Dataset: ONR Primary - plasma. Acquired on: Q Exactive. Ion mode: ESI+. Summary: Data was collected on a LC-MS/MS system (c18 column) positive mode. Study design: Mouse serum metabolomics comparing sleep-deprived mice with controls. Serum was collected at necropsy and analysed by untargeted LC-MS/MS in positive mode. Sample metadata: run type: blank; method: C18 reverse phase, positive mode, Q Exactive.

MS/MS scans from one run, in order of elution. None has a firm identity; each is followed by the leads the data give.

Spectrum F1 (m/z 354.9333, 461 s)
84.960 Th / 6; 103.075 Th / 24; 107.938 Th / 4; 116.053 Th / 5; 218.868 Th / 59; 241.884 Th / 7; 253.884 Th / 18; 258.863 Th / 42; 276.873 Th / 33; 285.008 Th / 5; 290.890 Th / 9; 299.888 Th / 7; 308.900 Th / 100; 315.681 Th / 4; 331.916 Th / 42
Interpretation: Likely inorganic or metal-containing ion. Confidence 0.80.

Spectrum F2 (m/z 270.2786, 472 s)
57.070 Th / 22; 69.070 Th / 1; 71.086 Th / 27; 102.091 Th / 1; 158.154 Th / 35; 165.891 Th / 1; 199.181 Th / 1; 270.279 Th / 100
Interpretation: No formula scored well. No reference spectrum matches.

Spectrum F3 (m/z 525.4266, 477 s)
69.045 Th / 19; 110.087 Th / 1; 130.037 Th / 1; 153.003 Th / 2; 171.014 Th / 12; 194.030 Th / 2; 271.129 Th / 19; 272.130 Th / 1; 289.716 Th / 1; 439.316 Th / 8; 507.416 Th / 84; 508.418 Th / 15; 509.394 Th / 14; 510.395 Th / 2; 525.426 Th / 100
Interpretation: No formula scored well. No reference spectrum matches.

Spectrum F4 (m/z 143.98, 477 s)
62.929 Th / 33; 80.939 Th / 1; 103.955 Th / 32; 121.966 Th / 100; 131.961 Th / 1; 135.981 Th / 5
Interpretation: Likely inorganic or metal-containing ion. Confidence 0.80.

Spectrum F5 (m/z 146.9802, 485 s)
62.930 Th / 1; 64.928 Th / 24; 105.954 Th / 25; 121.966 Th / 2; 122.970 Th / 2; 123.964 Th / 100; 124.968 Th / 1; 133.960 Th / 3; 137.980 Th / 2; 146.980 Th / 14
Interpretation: Reads as magnesium adduct ion (MgC2H4N2O2Cl+). Confidence 0.69.

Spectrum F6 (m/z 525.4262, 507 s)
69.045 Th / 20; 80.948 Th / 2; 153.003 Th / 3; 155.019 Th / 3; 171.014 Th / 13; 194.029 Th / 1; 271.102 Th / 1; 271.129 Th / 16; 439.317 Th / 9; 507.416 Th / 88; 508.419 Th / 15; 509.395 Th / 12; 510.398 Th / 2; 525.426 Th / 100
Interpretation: No formula scored well. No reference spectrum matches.

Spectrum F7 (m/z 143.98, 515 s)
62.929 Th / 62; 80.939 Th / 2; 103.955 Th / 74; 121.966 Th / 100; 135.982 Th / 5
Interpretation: Likely inorganic or metal-containing ion. Confidence 0.80.

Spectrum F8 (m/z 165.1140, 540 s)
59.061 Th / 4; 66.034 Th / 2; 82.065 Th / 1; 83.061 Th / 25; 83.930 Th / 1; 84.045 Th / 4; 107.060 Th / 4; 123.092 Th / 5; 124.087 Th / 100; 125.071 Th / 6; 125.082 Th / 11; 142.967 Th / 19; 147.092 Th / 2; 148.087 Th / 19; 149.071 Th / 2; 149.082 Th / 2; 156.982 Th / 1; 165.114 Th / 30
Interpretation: No formula scored well. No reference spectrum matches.

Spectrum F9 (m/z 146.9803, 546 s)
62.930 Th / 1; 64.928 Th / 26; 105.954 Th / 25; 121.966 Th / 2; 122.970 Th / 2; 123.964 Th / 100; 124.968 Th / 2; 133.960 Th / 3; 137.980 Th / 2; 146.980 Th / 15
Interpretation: Reads as magnesium adduct ion (MgC2H4N2O2Cl+). Confidence 0.69.

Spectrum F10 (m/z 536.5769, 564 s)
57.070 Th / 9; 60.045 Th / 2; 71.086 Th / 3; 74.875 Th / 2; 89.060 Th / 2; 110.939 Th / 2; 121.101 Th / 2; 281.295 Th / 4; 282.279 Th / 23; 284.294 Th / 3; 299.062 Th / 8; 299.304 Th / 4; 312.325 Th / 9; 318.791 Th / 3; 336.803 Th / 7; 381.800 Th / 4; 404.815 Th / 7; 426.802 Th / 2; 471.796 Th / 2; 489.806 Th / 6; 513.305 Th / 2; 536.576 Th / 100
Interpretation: No formula scored well. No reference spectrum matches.

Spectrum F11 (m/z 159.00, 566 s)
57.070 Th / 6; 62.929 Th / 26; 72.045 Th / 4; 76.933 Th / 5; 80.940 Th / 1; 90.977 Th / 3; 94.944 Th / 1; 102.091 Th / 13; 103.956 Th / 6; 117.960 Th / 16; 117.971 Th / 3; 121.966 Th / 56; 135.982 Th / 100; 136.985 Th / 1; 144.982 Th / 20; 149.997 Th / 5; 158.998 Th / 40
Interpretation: Likely inorganic or metal-containing ion. Confidence 0.80.

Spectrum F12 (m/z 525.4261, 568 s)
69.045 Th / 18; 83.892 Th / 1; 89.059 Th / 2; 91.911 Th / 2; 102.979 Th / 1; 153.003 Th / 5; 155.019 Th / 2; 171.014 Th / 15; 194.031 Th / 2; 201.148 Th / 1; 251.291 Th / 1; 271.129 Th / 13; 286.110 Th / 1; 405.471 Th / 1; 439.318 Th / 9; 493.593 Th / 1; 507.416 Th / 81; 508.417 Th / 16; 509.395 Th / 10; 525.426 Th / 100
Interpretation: No formula scored well. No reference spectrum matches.

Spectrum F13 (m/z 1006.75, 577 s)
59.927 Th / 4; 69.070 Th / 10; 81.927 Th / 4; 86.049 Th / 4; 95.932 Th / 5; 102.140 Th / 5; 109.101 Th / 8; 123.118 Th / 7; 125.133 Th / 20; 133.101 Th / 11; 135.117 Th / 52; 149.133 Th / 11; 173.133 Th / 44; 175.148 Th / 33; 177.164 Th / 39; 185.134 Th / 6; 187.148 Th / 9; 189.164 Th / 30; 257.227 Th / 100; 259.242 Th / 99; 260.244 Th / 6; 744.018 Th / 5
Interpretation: No formula scored well. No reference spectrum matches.

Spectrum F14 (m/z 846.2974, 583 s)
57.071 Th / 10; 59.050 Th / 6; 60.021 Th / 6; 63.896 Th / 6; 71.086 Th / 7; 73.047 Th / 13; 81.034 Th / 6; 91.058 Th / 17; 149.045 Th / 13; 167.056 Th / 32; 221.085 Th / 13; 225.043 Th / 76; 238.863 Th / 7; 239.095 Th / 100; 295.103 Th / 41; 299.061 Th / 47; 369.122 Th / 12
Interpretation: Likely siloxane background ion. Confidence 0.95.

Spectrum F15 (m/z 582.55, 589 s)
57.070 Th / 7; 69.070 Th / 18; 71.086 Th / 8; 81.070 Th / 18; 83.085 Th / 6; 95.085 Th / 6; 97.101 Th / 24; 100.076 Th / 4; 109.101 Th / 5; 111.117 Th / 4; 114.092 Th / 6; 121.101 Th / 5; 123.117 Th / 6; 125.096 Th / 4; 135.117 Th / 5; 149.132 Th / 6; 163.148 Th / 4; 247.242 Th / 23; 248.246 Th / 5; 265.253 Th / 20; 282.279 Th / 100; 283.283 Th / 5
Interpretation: No formula scored well. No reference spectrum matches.

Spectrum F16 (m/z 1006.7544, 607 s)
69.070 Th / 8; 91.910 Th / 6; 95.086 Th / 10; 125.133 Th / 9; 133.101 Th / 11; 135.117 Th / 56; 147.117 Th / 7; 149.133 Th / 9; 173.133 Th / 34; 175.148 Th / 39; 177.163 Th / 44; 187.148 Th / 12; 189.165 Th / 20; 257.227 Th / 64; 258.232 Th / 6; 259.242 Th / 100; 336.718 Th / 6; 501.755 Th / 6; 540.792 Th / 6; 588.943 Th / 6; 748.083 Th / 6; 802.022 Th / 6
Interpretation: No formula scored well. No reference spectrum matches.

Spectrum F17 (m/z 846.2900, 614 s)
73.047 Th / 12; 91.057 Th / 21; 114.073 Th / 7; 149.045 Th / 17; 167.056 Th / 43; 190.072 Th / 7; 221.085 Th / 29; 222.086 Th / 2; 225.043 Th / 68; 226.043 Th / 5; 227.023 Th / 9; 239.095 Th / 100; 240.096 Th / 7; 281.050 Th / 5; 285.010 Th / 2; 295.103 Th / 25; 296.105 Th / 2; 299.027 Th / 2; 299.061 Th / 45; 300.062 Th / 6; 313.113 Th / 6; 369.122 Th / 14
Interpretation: Likely siloxane background ion. Confidence 0.95.

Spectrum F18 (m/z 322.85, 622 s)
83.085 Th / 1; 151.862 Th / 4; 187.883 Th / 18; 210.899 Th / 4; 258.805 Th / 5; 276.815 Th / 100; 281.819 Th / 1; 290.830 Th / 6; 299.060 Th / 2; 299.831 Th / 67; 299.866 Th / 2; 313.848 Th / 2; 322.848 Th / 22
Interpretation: Likely inorganic or metal-containing ion. Confidence 0.80.

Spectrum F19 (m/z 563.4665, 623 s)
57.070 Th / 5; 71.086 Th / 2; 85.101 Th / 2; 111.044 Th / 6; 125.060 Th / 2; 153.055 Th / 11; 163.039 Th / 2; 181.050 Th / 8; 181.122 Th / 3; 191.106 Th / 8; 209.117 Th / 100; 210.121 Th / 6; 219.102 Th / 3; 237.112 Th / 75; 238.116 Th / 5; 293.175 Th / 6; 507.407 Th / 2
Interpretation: No formula scored well. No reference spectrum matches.

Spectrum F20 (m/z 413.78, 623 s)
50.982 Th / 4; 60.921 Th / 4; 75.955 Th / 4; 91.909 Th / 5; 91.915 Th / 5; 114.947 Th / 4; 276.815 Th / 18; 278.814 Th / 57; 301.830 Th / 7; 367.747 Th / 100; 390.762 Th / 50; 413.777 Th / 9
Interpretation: Likely inorganic or metal-containing ion. Confidence 0.80.

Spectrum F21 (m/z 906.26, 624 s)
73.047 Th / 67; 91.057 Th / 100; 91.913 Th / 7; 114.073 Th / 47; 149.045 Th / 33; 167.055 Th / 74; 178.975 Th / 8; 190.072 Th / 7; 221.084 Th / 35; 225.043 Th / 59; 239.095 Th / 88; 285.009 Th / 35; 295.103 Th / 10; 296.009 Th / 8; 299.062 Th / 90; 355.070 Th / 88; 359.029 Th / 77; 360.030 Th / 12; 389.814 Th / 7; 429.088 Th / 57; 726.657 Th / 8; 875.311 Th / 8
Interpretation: Likely siloxane background ion. Confidence 0.95.

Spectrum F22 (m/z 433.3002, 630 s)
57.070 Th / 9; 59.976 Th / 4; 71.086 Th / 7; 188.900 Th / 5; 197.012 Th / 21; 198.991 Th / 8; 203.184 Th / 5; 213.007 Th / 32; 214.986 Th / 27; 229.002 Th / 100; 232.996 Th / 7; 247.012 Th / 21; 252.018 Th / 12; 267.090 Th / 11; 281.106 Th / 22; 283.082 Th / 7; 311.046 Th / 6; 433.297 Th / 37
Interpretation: No formula scored well. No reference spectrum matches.
